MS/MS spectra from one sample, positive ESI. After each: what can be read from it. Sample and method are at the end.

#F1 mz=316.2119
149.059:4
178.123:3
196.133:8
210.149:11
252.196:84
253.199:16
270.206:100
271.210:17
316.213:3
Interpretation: C16H30NO5+; most likely C16H29NO5 as [M+H]+. No structure assigned. Class: Carboxylic acids and derivatives. Confidence 0.88. tR 236 s.
Peak formulas, by exact mass: 149.059 C9H9O2+ (C7H21NO3 lost); 196.133 C11H18NO2+ (C5H12O3 lost); 210.149 C12H20NO2+ (C4H10O3 lost); 252.196 C15H26NO2+ (CH2O2 + H2O lost); 270.206 C15H28NO3+ (CH2O2 lost); 316.213 C16H30NO5+ (precursor)

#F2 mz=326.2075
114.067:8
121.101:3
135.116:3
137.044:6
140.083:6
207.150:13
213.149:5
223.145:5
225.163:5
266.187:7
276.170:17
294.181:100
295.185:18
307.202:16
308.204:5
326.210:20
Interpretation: Best ion formula, uncertain: C16H28N3O4+. Confidence 0.59. tR 236 s.
Peak formulas, by exact mass: 114.067 C4H8N3O+; 207.150 C12H19N2O+ (C4H9NO3 lost); 213.149 C12H21O3+ (C4H7N3O lost); 223.145 C12H19N2O2+ (C4H9NO2 lost); 266.187 C14H24N3O2+ (C2H4O2 lost); 294.181 C15H24N3O3+ (CH4O lost); 326.210 C16H28N3O4+ (precursor)

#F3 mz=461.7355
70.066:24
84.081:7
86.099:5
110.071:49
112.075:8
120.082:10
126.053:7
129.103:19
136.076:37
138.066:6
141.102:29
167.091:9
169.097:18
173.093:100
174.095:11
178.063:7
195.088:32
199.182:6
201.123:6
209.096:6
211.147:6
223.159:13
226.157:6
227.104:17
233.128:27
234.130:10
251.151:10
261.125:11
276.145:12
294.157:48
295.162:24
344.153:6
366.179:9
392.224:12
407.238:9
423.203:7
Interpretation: By mass alone: 138.066 C6H8N3O+, 136.076 C8H10NO+, 129.103 C6H13N2O+, 84.081 C5H10N+, 70.066 C4H8N+. Possible markers: 136.076 (tyrosine immonium), 70.066 (proline immonium). tR 212 s.

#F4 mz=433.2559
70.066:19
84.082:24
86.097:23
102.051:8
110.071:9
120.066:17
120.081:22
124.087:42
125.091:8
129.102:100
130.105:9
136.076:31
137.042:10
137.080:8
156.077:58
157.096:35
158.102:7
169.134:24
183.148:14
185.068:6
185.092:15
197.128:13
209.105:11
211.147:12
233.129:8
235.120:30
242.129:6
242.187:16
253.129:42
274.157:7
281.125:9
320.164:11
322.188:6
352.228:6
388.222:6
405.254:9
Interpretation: By mass alone: 169.134 C9H17N2O+, 156.077 C6H10N3O2+, 136.076 C8H10NO+, 129.102 C6H13N2O+, 124.087 C6H10N3+, 120.081 C8H10N+, 110.071 C5H8N3+, 86.097 C5H12N+. Possible markers: 136.076 (tyrosine immonium), 120.081 (phenylalanine immonium), 86.097 (leucine or isoleucine immonium). tR 230 s.

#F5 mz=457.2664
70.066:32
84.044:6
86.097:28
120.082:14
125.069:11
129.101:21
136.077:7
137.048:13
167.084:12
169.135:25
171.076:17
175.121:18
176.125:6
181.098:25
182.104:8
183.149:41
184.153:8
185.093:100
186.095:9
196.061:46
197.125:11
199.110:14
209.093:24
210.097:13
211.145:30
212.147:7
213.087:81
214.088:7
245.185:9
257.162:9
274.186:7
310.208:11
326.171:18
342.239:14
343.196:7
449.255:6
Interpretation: Best ion formula, uncertain: C21H37N4O7+. Confidence 0.59. tR 220 s.
Peak formulas, by exact mass: 70.066 C4H8N+; 84.044 C4H6NO+; 86.097 C5H12N+; 120.082 C8H10N+; 136.077 C8H10NO+; 137.048 C7H7NO2+•; 171.076 C7H11N2O3+; 181.098 C9H13N2O2+; 183.149 C10H19N2O+; 185.093 C8H13N2O3+; 196.061 C9H10NO4+; 197.125 C5H17N4O4+; 199.110 C12H13N3+•; 209.093 C10H13N2O3+; 211.145 C11H19N2O2+; 213.087 C9H13N2O4+; 214.088 C13H12NO2+; 326.171 C15H24N3O5+ (C6H13NO2 lost); 342.239 C17H32N3O4+ (C4H5NO3 lost)

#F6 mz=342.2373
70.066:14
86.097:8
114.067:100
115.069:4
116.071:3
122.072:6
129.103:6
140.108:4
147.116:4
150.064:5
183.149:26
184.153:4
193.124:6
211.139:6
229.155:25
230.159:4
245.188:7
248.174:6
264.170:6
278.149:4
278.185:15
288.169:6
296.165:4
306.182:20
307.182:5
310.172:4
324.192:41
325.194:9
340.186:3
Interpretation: By mass alone: 129.103 C6H13N2O+, 114.067 C4H8N3O+, 86.097 C5H12N+. tR 214 s.

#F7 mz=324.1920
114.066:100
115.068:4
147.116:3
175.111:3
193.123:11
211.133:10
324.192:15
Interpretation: Ranked ion formulas (unconfirmed): C16H26N3O4+ (55% of fragment height). If right, neutral C16H25N3O4, [M+H]+. If C16H26N3O4+: fragments: 211.133 C12H19O3+, 193.123 C12H17O2+, 114.066 C4H8N3O+. tR 222 s.

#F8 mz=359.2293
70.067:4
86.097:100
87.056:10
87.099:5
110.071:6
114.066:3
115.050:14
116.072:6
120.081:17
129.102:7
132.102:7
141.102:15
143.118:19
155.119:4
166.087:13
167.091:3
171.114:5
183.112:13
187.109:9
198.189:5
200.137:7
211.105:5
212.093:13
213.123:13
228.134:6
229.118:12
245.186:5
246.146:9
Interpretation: C16H31N4O5+; most likely C16H30N4O5 as [M+H]+. No structure assigned. Confidence 0.82. tR 209 s.
Ranked candidates for C16H30N4O5 [M+H]+: Leu-Asn-Ile, CCC(C)C(NC(=O)C(CC(N)=O)NC(=O)C(N)CC(C)C)C(=O)O: 0.15; Ile-Asn-Leu, CCC(C)C(N)C(=O)NC(CC(N)=O)C(=O)NC(CC(C)C)C(=O)O: 0.13; Leu-Asn-Leu, CC(C)CC(N)C(=O)NC(CC(N)=O)C(=O)NC(CC(C)C)C(=O)O: 0.12; Ile-Asn-Ile, CCC(C)C(N)C(=O)NC(CC(N)=O)C(=O)NC(C(=O)O)C(C)CC: 0.11; something else: 0.49
Peak formulas, by exact mass: 86.097 C5H12N+; 110.071 C5H8N3+; 115.050 C4H7N2O2+; 120.081 C8H10N+; 129.102 C6H13N2O+; 132.102 C6H14NO2+; 141.102 C7H13N2O+; 143.118 C7H15N2O+; 155.119 C8H15N2O+; 166.087 C9H12NO2+ (C7H19N3O3 lost); 171.114 C8H15N2O2+ (C8H16N2O3 lost); 183.112 C9H15N2O2+ (C7H16N2O3 lost); 187.109 C8H15N2O3+ (C8H16N2O2 lost); 211.105 C5H15N4O5+ (C11H16 lost); 212.093 C10H14NO4+ (C6H17N3O lost); 213.123 C10H17N2O3+ (C6H14N2O2 lost); 229.118 C10H17N2O4+ (C6H14N2O lost); 245.186 C12H25N2O3+ (C4H6N2O2 lost); 246.146 C10H20N3O4+ (C6H11NO lost)

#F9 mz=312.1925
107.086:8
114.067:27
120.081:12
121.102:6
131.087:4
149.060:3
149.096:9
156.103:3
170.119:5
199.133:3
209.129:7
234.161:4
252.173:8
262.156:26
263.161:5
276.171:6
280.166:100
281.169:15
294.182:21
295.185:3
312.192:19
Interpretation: Best ion formula, uncertain: C15H26N3O4+. Confidence 0.53. tR 220 s.
Peak formulas, by exact mass: 107.086 C8H11+; 114.067 C4H8N3O+ (C11H18O3 lost); 120.081 C8H10N+ (C7H16N2O4 lost); 121.102 C9H13+ (C6H13N3O4 lost); 149.096 C10H13O+ (C5H13N3O3 lost); 209.129 C11H17N2O2+ (C4H9NO2 lost); 262.156 C14H20N3O2+ (CH6O2 lost); 276.171 C15H22N3O2+ (2 H2O lost); 280.166 C14H22N3O3+ (CH4O lost); 294.182 C15H24N3O3+ (H2O lost); 312.192 C15H26N3O4+ (precursor)

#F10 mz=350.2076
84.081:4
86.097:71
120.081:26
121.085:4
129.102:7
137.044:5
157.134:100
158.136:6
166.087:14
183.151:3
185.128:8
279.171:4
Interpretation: [M+H]+ of C18H27N3O4; a weak lead is Ile-Ala-Phe, CCC(C)C(N)C(=O)NC(C)C(=O)NC(Cc1ccccc1)C(=O)O or something close to it. Class: Polypeptides. Confidence 0.70. tR 223 s.
Ranked candidates for C18H27N3O4 [M+H]+: Ile-Ala-Phe, CCC(C)C(N)C(=O)NC(C)C(=O)NC(Cc1ccccc1)C(=O)O: 0.70; Leu-Ala-Phe, CC(C)CC(N)C(=O)NC(C)C(=O)NC(Cc1ccccc1)C(=O)O: 0.06; something else: 0.24
Peak formulas, by exact mass: 86.097 C5H12N+; 120.081 C8H10N+; 129.102 C6H13N2O+; 157.134 C8H17N2O+ (C10H11NO3 lost); 166.087 C9H12NO2+ (C9H16N2O2 lost); 185.128 C9H17N2O2+ (C9H11NO2 lost); 279.171 C15H23N2O3+ (C3H5NO lost)

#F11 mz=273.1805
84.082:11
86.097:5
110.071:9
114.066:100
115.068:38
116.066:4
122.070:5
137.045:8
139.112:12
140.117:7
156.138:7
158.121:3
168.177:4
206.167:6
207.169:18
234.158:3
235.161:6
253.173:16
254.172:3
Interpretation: By mass alone: 156.138 C9H18NO+, 139.112 C9H15O+, 110.071 C5H8N3+, 86.097 C5H12N+. tR 234 s.

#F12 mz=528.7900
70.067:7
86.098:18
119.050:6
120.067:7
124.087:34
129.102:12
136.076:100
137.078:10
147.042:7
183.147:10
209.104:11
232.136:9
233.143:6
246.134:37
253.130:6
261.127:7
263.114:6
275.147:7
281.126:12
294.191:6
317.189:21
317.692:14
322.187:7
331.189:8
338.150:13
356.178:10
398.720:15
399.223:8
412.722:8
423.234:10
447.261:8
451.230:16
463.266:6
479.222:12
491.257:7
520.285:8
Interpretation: By mass alone: 136.076 C8H10NO+, 124.087 C6H10N3+. Possible markers: 136.076 (tyrosine immonium). tR 227 s.

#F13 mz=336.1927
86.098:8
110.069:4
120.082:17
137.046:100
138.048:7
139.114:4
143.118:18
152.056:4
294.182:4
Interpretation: Composition C17H26N3O4+; not identified further. This scan alone may not settle the call. tR 225 s.

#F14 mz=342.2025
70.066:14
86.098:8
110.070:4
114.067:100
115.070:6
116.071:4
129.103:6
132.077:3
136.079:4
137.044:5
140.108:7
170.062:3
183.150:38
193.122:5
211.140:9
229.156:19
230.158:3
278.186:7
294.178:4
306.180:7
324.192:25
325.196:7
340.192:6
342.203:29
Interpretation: Best ion formula, uncertain: C16H28N3O5+. This ion alone may not settle the call. Confidence 0.83. tR 213 s.
Peak formulas, by exact mass: 70.066 C4H8N+; 114.067 C4H8N3O+; 129.103 C6H13N2O+; 137.044 C4H9O5+; 183.150 C10H19N2O+ (C6H9NO4 lost); 193.122 C12H17O2+ (C4H11N3O3 lost); 278.186 C15H24N3O2+ (CH2O2 + H2O lost); 324.192 C16H26N3O4+ (H2O lost); 342.203 C16H28N3O5+ (precursor)

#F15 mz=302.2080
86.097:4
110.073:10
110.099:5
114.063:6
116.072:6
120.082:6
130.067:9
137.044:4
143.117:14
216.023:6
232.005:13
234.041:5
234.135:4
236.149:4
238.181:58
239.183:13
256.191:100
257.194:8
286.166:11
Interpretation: Composition C14H28N3O4+; not identified further. This scan alone may not settle the call. tR 211 s.

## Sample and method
Source given for the study: food metagenome
Instrument: maXis
Extract: ethanol-water (19:1)
Method: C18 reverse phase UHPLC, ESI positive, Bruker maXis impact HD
Material: Salami_dry_or_hard
Setting: solid material, frozen
Dataset: GFOP - Food - Beverage - Data set 1
